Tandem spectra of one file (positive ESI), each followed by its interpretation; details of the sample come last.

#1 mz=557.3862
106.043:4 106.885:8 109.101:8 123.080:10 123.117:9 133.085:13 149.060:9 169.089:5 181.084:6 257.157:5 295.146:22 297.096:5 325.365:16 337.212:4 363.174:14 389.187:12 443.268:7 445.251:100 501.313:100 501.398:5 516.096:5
Small ions: 123.117 C9H15+, 109.101 C8H13+. Formula: undetermined. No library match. Retention 39.3 min.

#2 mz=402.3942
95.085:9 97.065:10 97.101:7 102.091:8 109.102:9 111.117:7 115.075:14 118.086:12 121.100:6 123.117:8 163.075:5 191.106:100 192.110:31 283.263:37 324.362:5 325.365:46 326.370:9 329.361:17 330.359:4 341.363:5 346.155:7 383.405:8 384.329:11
Small ions: 123.117 C9H15+, 118.086 C5H12NO2+, 111.117 C8H15+, 109.102 C8H13+, 97.101 C7H13+, 95.085 C7H11+. Formula: undetermined. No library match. Retention 38.3 min.

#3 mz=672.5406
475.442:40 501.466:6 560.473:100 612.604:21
Reads as inorganic or metal-containing ion. This scan alone may not settle the call. Estimated probability 0.78. Retention 37.9 min.

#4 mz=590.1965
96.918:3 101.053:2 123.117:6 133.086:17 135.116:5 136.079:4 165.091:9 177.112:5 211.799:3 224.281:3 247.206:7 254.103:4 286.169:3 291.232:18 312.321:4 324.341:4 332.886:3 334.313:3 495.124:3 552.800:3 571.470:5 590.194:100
Small ions: 135.116 C10H15+, 123.117 C9H15+. Formula: undetermined. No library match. Retention 39.5 min.

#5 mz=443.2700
331.146:14[C19H24O3P+ loss of C8H16] 387.208:61[C23H32O3P+ loss of C4H8] 443.270:100[precursor]
Ion formula probably C27H40O3P+. Likely class: Benzene and substituted derivatives. Estimated probability 0.67. Retention 39.5 min.

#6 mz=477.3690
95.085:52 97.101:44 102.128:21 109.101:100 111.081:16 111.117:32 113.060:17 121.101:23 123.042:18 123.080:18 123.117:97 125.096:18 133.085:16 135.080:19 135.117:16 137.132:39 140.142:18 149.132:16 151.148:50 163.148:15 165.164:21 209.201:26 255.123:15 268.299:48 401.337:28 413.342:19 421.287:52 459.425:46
Small ions: 165.164 C12H21+, 163.148 C12H19+, 151.148 C11H19+, 140.142 C9H18N+, 137.132 C10H17+, 135.117 C10H15+, 123.117 C9H15+, 121.101 C9H13+, 113.060 C6H9O2+, 111.117 C8H15+, 109.101 C8H13+, 102.128 C6H16N+, 97.101 C7H13+, 95.085 C7H11+. Tentative formulas, best first: C28H49N2O4+, score 0.42. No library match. Retention 38.5 min.

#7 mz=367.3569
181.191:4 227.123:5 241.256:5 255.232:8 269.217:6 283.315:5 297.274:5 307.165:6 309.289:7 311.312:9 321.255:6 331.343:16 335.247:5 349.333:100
Ion formula probably C24H47O2+. Some main peaks are unassigned, so the spectrum may be mixed. Retention 39.1 min.

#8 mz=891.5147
91.054:19[C7H7+] 93.070:22[C7H9+] 95.086:19[C7H11+] 105.070:14[C8H9+] 107.085:15[C8H11+] 109.101:9[C8H13+] 117.070:11[C9H9+] 119.085:18[C9H11+] 120.966:100 121.101:14[C9H13+] 131.085:14[C10H11+] 133.101:15[C10H13+] 135.116:6[C10H15+] 145.101:9[C11H13+] 147.116:8[C11H15+] 159.117:6[C12H15+] 161.132:6[C12H17+] 176.992:9[C3H7NaO5P+] 195.002:36[C3H9NaO6P+] 283.019:8 385.273:74 387.288:80 407.255:54 409.271:25 425.267:12 487.221:8 505.232:34 507.246:13[C25H41NaO7P+]
Ion formula probably C50H77NaO10P+. Estimated probability 0.80. Retention 38.2 min.

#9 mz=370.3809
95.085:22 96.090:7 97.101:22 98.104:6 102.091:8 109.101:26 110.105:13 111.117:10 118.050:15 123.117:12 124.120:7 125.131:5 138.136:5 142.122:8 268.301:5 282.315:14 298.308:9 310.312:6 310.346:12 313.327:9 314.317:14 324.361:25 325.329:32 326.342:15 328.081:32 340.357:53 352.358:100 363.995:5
Ion formula probably C22H48N3O+. This scan alone may not settle the call. Retention 38.6 min.

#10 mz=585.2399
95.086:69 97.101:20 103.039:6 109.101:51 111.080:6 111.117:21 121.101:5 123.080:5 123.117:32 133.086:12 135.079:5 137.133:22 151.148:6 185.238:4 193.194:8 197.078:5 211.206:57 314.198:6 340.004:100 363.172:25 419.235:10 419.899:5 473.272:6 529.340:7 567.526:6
Small ions: 151.148 C11H19+, 137.133 C10H17+, 123.117 C9H15+, 111.117 C8H15+, 109.101 C8H13+, 103.039 C4H7O3+, 97.101 C7H13+, 95.086 C7H11+. Formula: undetermined. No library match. Retention 39.1 min.

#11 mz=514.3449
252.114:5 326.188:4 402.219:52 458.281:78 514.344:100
Neutral losses: C4H8 to 458.281. Tentative formulas, best first: C31H49NO3P+, score 0.10. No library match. Retention 37.5 min.

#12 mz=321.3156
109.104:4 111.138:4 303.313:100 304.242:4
Ion formula C22H41O+; adduct and structure open. This scan alone may not settle the call. Some main peaks are unassigned, so the spectrum may be mixed. Retention 38.6 min.

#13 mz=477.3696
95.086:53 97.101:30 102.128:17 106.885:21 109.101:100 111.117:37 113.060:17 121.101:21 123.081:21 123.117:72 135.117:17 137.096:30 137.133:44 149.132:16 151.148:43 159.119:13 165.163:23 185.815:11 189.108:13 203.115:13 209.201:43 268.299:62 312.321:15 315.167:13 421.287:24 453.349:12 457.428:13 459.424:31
Small ions: 151.148 C11H19+, 137.133 C10H17+, 135.117 C10H15+, 123.117 C9H15+, 121.101 C9H13+, 111.117 C8H15+, 109.101 C8H13+, 102.128 C6H16N+, 97.101 C7H13+, 95.086 C7H11+. Tentative formulas, best first: C28H49N2O4+, score 0.20. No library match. Retention 39.5 min.

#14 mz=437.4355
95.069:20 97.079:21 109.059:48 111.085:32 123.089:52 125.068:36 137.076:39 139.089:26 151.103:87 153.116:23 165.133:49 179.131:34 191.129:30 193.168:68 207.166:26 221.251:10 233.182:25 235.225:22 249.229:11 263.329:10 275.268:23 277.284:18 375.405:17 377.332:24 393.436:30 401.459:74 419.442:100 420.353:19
Ion formula C29H57O2+; adduct and structure open. This scan alone may not settle the call. Some main peaks are unassigned, so the spectrum may be mixed. Retention 37.8 min.

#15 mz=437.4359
95.086:43[C7H11+] 97.101:73[C7H13+] 109.101:100[C8H13+] 111.117:78[C8H15+] 121.101:5[C9H13+] 123.117:75[C9H15+] 125.132:35[C9H17+] 127.112:18[C8H15O+] 135.117:6[C10H15+] 137.132:47[C10H17+] 139.148:9[C10H19+] 149.132:17[C11H17+] 151.148:65[C11H19+] 153.164:4[C11H21+] 163.148:6[C12H19+] 165.164:22[C12H21+] 177.164:6[C13H21+] 179.179:13[C13H23+] 191.179:21[C14H23+] 193.195:12[C14H25+] 207.210:6[C15H27+] 233.226:7[C17H29+] 235.242:4[C17H31+] 296.295:4 297.298:9 381.291:8 437.442:8
Likely formula C29H56O2 ([M+H]+, ion C29H57O2+). Estimated probability 0.86. Retention 38.8 min.

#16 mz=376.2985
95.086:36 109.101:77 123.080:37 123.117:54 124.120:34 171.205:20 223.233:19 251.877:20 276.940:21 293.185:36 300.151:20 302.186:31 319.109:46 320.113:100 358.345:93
Small ions: 123.117 C9H15+, 109.101 C8H13+, 95.086 C7H11+. Formula: undetermined. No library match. Retention 38.0 min.

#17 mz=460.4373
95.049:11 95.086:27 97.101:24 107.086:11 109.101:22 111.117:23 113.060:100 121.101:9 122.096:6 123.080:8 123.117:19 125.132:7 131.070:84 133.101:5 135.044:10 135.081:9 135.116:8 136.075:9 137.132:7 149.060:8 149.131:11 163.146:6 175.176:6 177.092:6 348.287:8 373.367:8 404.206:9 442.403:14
Small ions: 137.132 C10H17+, 135.116 C10H15+, 133.101 C10H13+, 125.132 C9H17+, 123.117 C9H15+, 122.096 C8H12N+, 121.101 C9H13+, 111.117 C8H15+, 109.101 C8H13+, 107.086 C8H11+, 97.101 C7H13+, 95.086 C7H11+. Tentative formulas, best first: C27H58NO4+, score 0.42. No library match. Retention 39.6 min.

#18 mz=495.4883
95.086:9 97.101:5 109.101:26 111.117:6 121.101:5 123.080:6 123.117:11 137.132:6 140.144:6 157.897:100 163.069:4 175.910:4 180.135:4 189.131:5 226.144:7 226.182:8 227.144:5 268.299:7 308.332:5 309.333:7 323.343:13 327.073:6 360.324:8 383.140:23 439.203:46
Ion formula C31H63N2O2+; adduct and structure open. This scan alone may not settle the call. Retention 38.0 min.

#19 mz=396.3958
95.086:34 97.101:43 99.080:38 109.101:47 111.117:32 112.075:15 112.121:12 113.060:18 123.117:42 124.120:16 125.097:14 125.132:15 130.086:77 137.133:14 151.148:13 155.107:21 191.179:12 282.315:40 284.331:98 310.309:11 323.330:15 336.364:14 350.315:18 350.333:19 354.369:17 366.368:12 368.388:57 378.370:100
Small ions: 151.148 C11H19+, 137.133 C10H17+, 125.132 C9H17+, 125.097 C8H13O+, 123.117 C9H15+, 111.117 C8H15+, 109.101 C8H13+, 97.101 C7H13+, 95.086 C7H11+. Formula: undetermined. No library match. Retention 37.6 min.

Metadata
Species: Homo sapiens
Acquired on: LTQ Orbitrap Velos
Run details: material: primary lung fibroblasts; time: 48 h; method: lipidomics LC-MS/MS, HSST3 column, positive mode; treatment: mock infection (control)
Title: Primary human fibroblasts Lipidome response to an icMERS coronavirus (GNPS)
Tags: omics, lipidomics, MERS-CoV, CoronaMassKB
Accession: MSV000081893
